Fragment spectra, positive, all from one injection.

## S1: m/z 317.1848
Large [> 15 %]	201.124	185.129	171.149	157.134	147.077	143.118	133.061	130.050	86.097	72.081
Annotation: Small ions: 147.077 C5H11N2O3+, 130.050 C5H8NO3+, 86.097 C5H12N+, 72.081 C4H10N+. Commonly read as 86.097 (leucine or isoleucine immonium), though other structures fit. Tentative formulas, best first: C18H25N2O3+ 0.20. Observed at 31 s.

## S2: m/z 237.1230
Large [> 15 %]	120.081 [C8H10N+]
Small [≤ 15 %]	237.127	192.102 [C11H14NO2+]	178.086 [C10H12NO2+]	136.078	132.081 [C9H10N+]	121.084	86.097 [C5H12N+]	84.081 [C5H10N+]	72.081 [C4H10N+]
Annotation: C12H17N2O3+; most likely C12H16N2O3 as [M+H]+. No structure assigned. Observed at 45 s.

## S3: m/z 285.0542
Large [> 15 %]	205.097 [C11H13N2O2+ (*NC(Cc1c[nH]c2ccccc12)C(=O)O)]	188.071 [C11H10NO2+ (*C(Cc1c[nH]c2ccccc12)C(=O)O)]	162.055 [C9H8NO2+]	146.060 [C9H8NO+]	70.065 [C4H8N+]
Small [≤ 15 %]	189.074	173.092	120.045 [C7H6NO+]	116.071 [C5H10NO2+]	86.096
Annotation: Likely 3-(1H-indol-3-yl)-2-(sulfoamino)propanoic acid, O=C(O)C(Cc1c[nH]c2ccccc12)NS(=O)(=O)O (C11H12N2O5S, [M+H]+). Observed at 51 s.
Chance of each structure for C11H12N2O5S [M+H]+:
- 3-(1H-indol-3-yl)-2-(sulfoamino)propanoic acid, O=C(O)C(Cc1c[nH]c2ccccc12)NS(=O)(=O)O, p=72%
- other, p=28%

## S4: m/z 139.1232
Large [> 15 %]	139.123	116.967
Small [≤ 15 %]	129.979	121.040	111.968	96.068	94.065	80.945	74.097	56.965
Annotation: Best ion formula, uncertain: C8H15N2+. Observed at 56 s.

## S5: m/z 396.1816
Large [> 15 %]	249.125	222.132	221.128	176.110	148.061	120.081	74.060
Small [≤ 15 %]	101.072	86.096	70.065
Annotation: Small ions: 120.081 C8H10N+, 86.096 C5H12N+, 74.060 C3H8NO+, 70.065 C4H8N+. Commonly read as 120.081 (phenylalanine immonium), though other structures fit. Observed at 64 s.

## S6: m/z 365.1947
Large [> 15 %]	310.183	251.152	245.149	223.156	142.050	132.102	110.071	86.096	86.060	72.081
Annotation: Small ions: 142.050 C6H8NO3+, 86.096 C5H12N+, 86.060 C4H8NO+, 72.081 C4H10N+. Commonly read as 86.096 (leucine or isoleucine immonium), though other structures fit. Observed at 80 s.

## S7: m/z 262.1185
Large [> 15 %]	245.091 [C13H13N2O3+]	159.092 [C10H11N2+]	150.058	144.081 [C10H10N+]	86.096 [C5H12N+]
Small [≤ 15 %]	246.096	203.082 [C11H11N2O2+]	170.060 [C11H8NO+]	132.102	132.081 [C9H10N+]
Annotation: Likely Trp-gly, NC(Cc1c[nH]c2ccccc12)C(=O)NCC(=O)O or a close isomer (C13H15N3O3, [M+H]+). Observed at 82 s.
Chance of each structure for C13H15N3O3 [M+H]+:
- Trp-gly, NC(Cc1c[nH]c2ccccc12)C(=O)NCC(=O)O, p=76%
- other, p=24%

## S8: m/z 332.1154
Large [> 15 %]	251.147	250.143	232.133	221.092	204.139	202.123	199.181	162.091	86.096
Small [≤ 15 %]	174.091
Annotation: Small ions: 86.096 C5H12N+. Commonly read as 86.096 (leucine or isoleucine immonium), though other structures fit. Observed at 85 s.

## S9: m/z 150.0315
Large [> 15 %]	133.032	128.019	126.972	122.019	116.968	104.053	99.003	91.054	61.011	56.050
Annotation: Small ions: 56.050 C3H6N+. Observed at 94 s.

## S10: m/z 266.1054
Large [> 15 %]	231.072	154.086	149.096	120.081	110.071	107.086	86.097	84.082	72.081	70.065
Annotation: Tentative formulas, best first: C13H17ClN3O+ 0.57; C12H17N3O2P+ 0.11. The first would be C13H16ClN3O as [M+H]+. Assuming C13H17ClN3O+: fragment formulas: 149.096 C10H13O+, 120.081 C8H10N+, 110.071 C5H8N3+, 107.086 C8H11+, 86.097 C5H12N+, 84.082 C5H10N+, 72.081 C4H10N+, 70.065 C4H8N+. Observed at 100 s.

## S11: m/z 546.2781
Large [> 15 %]	201.126 [C12H15N3+•]	173.131	129.104	116.071 [C5H10NO2+]	86.096 [C5H12N+]	84.045 [C4H6NO+]	72.081 [C4H10N+]	70.065 [C4H8N+]
Small [≤ 15 %]	102.056	74.061 [C3H8NO+]
Annotation: C23H40N5O10+; most likely C23H39N5O10 as [M+H]+. No structure assigned. This scan alone may not settle the call. Observed at 106 s.
Chance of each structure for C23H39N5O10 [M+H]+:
- CCC(C)C(NC(=O)C(CCC(=O)O)NC(=O)CN)C(=O)NC(C(=O)NC(CCC(=O)O)C(=O)O)C(C)C (in silico), p=10%
- other, p=90%

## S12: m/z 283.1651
Large [> 15 %]	283.164 [C14H23N2O4+ (precursor)]	139.051 [C6H7N2O2+]	134.096 [C9H12N+]	130.065 [C9H8N+]	116.071 [C5H10NO2+]	110.071	86.096 [C5H12N+]	84.081 [C5H10N+]	72.081 [C4H10N+]	70.065 [C4H8N+]
Annotation: Best ion formula, uncertain: C14H23N2O4+. Another ion of the same compound would help confirm this. Observed at 113 s.

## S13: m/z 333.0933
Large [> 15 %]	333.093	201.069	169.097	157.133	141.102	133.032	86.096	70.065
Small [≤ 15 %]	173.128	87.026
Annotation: Small ions: 86.096 C5H12N+, 70.065 C4H8N+. Commonly read as 86.096 (leucine or isoleucine immonium), 70.065 (proline immonium), though other structures fit. Tentative formulas, best first: C13H21N2O4S2+ 0.17. Observed at 114 s.

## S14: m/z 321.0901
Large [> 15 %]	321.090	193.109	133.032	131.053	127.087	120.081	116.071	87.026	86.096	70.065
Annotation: Small ions: 120.081 C8H10N+, 116.071 C5H10NO2+, 86.096 C5H12N+, 70.065 C4H8N+. Commonly read as 120.081 (phenylalanine immonium), 86.096 (leucine or isoleucine immonium), 70.065 (proline immonium), though other structures fit. Tentative formulas, best first: C15H17N2O4S+ 0.30. Observed at 120 s.

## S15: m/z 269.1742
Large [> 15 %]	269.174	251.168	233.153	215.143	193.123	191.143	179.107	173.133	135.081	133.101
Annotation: Neutral losses: 2 H2O to 233.153, 3 H2O to 215.143. Small ions: 133.101 C10H13+. Observed at 123 s.

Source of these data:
Source: Mus musculus
Mass spectrometer: Q-Exactive
Preparation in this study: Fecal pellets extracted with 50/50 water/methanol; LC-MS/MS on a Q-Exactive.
Genotype: LDLR knockout
Setting: On counter
Cage: 11
Time: collection 2
Material: feces
Dose: 4 weeks
Treatment: room air control
Extract: 50/50 water/methanol
Medium: high-fat diet
Latitude and longitude as deposited: 32.84 N, 117.26 W
Dataset: Mouse Fecal Metabolites
